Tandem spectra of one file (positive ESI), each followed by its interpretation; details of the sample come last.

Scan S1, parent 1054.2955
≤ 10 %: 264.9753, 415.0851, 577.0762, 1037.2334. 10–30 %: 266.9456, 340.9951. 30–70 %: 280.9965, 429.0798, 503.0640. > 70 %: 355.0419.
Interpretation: Likely siloxane background ion. A better scan would help confirm this. tR 67.7 min.

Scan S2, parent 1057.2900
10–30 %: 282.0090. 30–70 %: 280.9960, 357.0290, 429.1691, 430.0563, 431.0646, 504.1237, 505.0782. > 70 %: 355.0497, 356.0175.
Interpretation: Likely siloxane background ion. A better scan would help confirm this. tR 67.7 min.

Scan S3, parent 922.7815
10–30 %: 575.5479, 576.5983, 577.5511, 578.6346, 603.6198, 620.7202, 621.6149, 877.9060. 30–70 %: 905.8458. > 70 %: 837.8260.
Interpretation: Ion formula probably C59H104NO6+. A better scan would help confirm this. tR 68.1 min.

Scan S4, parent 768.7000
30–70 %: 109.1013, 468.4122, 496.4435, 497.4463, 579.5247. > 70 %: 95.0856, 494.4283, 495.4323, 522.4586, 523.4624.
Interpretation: Ion formula probably C47H92NO6+. What was isolated is the M+2 isotope of that ion. tR 68.1 min.

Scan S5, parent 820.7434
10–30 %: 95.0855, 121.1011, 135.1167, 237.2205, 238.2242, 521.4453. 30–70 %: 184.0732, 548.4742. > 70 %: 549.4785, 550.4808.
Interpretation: By mass alone: 135.1167 C10H15+, 121.1011 C9H13+, 95.0855 C7H11+. No formula scored well. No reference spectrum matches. tR 68.2 min.

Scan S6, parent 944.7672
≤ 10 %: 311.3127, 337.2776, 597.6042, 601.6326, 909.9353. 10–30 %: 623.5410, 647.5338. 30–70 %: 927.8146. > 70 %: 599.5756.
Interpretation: Likely formula C61H98O6 ([M+NH4]+, ion C61H102NO6+). Likely class: Glycerolipids. A better scan would help confirm this. tR 68.3 min.
Peak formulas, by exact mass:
599.5756 C41H75O2+
623.5410 C42H71O3+

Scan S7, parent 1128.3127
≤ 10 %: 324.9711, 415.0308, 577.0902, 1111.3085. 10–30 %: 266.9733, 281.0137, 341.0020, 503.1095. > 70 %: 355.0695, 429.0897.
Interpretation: Likely siloxane background ion. A better scan would help confirm this. tR 68.4 min.

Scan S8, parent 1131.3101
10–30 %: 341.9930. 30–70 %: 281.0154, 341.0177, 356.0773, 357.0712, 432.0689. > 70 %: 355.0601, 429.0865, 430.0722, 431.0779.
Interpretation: Likely siloxane background ion. A better scan would help confirm this. tR 68.4 min.

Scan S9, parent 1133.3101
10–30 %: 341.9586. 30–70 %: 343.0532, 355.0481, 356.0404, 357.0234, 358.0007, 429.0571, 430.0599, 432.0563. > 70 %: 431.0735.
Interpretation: Likely siloxane background ion. A better scan would help confirm this. tR 68.5 min.

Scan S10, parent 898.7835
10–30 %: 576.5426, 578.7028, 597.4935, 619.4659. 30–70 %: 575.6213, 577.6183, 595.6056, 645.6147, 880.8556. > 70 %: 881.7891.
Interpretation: Ion formula probably C57H104NO6+. tR 68.5 min.

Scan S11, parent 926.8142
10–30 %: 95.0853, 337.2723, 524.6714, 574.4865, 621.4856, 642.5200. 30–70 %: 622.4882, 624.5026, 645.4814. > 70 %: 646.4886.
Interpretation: Ion formula probably C59H108NO6+. tR 68.6 min.

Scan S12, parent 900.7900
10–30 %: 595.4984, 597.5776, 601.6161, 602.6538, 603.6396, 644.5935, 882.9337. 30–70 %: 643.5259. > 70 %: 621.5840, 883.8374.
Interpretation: Ion formula probably C57H104NO6+. What was isolated is the M+2 isotope of that ion. tR 68.7 min.

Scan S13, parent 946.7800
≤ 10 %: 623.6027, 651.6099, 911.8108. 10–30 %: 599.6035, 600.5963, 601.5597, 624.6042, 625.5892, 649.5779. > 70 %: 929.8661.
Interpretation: Ion formula probably C61H104NO6+. A better scan would help confirm this. tR 68.8 min.

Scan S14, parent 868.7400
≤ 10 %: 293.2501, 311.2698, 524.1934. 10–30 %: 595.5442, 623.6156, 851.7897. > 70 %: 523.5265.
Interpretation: Likely formula C55H94O6 ([M+NH4]+, ion C55H98NO6+). A better scan would help confirm this. tR 68.8 min.
Peak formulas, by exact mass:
523.5265 C38H67+
595.5442 C41H71O2+
623.6156 C44H79O+

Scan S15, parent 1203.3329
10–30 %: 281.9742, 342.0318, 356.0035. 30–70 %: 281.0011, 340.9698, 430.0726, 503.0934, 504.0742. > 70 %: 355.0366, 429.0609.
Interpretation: Likely siloxane background ion. A better scan would help confirm this. tR 69.0 min.

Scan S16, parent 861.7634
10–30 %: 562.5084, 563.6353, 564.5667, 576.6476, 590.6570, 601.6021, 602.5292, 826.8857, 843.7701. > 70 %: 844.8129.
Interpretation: Composition C53H101N2O6+; not identified further. This ion alone may not settle the call. tR 69.1 min.

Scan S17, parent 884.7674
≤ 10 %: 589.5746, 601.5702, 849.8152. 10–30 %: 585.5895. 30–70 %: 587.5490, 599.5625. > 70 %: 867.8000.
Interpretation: Ion formula probably C56H102NO6+. Some main peaks are unassigned, so the spectrum may be mixed. tR 69.2 min.

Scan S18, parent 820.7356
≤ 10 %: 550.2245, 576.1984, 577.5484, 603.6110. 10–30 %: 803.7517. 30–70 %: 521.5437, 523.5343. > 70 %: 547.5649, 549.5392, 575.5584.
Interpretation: Composition C51H98NO6+; not identified further. A better scan would help confirm this. tR 69.2 min.

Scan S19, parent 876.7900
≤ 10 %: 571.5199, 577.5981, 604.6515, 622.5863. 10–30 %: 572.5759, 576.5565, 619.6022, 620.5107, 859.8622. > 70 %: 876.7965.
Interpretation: Ion formula probably C55H104NO6+. What was isolated is the M+2 isotope of that ion. tR 69.3 min.

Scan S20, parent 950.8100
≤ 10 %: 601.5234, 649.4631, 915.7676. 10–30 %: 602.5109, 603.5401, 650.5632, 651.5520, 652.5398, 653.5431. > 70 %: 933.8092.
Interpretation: Ion formula probably C59H109NNaO6+. This ion alone may not settle the call. tR 69.4 min.
Peak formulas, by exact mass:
602.5109 C36H69NNaO4+
650.5632 C42H75NaO3+•
651.5520 C38H76NaO6+
652.5398 C41H73NaO4+•
933.8092 C59H108NNaO5+•

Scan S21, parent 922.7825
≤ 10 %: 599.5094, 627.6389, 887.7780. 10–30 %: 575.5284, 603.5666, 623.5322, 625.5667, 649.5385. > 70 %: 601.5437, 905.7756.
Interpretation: Ion formula probably C59H104NO6+. tR 69.5 min.

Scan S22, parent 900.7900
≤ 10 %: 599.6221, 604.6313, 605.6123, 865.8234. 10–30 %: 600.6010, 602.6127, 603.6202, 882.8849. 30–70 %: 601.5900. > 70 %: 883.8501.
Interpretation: Composition C57H104NO6+; not identified further. What was isolated is the M+2 isotope of that ion. tR 69.7 min.

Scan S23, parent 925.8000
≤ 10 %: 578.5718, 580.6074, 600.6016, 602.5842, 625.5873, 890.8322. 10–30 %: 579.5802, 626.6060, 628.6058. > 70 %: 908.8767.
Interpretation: Ion formula probably C59H106NO6+. What was isolated is the M+1 isotope of that ion. tR 69.7 min.

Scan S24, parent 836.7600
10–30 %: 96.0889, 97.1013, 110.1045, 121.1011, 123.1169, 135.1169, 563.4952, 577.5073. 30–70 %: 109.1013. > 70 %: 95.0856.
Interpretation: Ion formula probably C52H100NO6+. What was isolated is the M+2 isotope of that ion. tR 69.8 min.

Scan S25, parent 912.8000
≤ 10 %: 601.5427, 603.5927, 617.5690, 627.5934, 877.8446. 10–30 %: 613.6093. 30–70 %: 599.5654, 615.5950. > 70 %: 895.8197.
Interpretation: Ion formula probably C58H106NO6+. Some main peaks are unassigned, so the spectrum may be mixed. tR 70.0 min.

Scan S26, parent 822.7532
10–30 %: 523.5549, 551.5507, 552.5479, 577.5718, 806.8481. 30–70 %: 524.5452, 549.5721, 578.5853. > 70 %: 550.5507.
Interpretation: Ion formula probably C51H100NO6+. A better scan would help confirm this. tR 70.1 min.

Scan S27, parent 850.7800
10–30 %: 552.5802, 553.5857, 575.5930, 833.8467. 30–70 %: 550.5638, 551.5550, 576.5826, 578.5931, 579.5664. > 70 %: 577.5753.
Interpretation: Ion formula probably C53H102NO6+. What was isolated is the M+2 isotope of that ion. tR 70.1 min.

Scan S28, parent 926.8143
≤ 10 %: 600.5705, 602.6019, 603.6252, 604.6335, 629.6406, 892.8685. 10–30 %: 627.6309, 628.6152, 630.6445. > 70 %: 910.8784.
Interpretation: Ion formula probably C59H108NO6+. Some main peaks are unassigned, so the spectrum may be mixed. tR 70.5 min.

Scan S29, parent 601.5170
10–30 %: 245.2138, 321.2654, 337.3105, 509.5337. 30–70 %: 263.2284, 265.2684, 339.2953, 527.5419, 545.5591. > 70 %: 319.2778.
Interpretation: Ion formula probably C39H69O4+. A better scan would help confirm this. Some main peaks are unassigned, so the spectrum may be mixed. tR 70.5 min.

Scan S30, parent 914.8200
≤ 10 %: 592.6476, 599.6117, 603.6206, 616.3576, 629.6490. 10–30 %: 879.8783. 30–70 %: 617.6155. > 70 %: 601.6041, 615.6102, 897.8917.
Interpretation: Ion formula probably C58H108NO6+. tR 70.6 min.

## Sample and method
Source: Mus musculus
Mass spectrometer: LTQ Orbitrap Velos
Method: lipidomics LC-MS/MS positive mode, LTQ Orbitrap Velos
Time: 2 days
Material: lung
Title: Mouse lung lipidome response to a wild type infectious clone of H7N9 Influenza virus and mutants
